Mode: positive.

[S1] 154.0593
strong (>30%): 136.0475 [C4H7N3NaO+ (loss of H2O)]
medium (5-30%): 127.0399 112.0349 96.9202
weak (<5%): 136.9867 136.0962
Likely Creatine, CN(CC(=O)O)C(=N)N (C4H9N3O2, [M+Na]+). Class: Carboxylic acids and derivatives. Another ion of the same compound would help confirm this. Observed at 1.4 min.

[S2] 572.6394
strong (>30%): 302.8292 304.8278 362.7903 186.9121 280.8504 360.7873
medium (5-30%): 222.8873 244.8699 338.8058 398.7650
Reads as inorganic or metal-containing ion. Observed at 1.3 min.

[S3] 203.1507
strong (>30%): 144.1024 [C7H14NO2+ (loss of CH5N3)]
medium (5-30%): 164.9299 203.1489 [C8H19N4O2+ (precursor)] 70.0650 [C4H8N+] 158.1276 116.0713 [C5H10NO2+ (loss of C3H9N3)] 58.0646 [C3H8N+]
weak (<5%): 124.9376 115.0860 82.9440
Tentatively Arginine ethyl ester, CCOC(=O)C(N)CCCNC(=N)N or a related isomer (C8H18N4O2, [M+H]+). Class: Carboxylic acids and derivatives. Observed at 1.4 min.
Structure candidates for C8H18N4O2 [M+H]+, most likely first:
Arginine ethyl ester, CCOC(=O)C(N)CCCNC(=N)N: 0.39
2-[5-(diaminomethylideneamino)pentylamino]acetic acid, NC(N)=NCCCCCNCC(=O)O: 0.08
5-(diaminomethylideneamino)-2-(dimethylamino)pentanoic acid, CN(C)C(CCCN=C(N)N)C(=O)O: 0.03
something else: 0.50

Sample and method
Species: Mus musculus
Acquired on: 6545 Q-TOF LC/MS
Material: bronchoalveolar lavage fluid
Treatment: sham
Latitude and longitude as deposited: 40.00 N, 83.02 W
Health: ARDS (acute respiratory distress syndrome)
Extract: chloroform-methanol-water (1:3:1)
Data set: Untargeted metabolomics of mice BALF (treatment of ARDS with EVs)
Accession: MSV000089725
